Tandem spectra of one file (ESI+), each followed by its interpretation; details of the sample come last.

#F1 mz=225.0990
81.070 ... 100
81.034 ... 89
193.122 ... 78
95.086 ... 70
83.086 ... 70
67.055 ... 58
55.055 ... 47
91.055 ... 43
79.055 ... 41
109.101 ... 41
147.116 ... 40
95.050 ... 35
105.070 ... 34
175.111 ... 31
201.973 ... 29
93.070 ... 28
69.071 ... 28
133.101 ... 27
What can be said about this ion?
Reads as inorganic or metal-containing ion. A better scan would help confirm this. It comes off at 6.1 min.

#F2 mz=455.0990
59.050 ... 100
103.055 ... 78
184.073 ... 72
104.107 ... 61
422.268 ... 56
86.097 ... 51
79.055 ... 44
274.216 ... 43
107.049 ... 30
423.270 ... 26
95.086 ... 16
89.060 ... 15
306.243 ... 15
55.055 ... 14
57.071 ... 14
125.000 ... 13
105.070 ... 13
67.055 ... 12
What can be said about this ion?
By mass alone: 104.107 C5H14NO+, 103.055 C8H7+, 86.097 C5H12N+, 79.055 C6H7+, 59.050 C3H7O+. Often a marker: 104.107 (choline); isomers are possible. It comes off at 6.1 min.

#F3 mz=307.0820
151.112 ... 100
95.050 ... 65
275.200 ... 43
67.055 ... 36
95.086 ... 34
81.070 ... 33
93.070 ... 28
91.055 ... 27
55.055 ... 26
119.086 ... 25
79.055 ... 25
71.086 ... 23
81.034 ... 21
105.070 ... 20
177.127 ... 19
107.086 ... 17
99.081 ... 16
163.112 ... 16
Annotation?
By mass alone: 95.086 C7H11+, 93.070 C7H9+, 91.055 C7H7+, 81.070 C6H9+, 67.055 C5H7+. Often a marker: 91.055 (benzyl or tropylium); isomers are possible. It comes off at 6.1 min.

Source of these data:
Organism: Papio
Instrument: Q Exactive
Preparation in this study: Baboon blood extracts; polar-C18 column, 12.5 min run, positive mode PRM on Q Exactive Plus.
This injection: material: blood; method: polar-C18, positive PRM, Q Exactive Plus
Data set: Massive UTEP BB Pos PRM 04192019
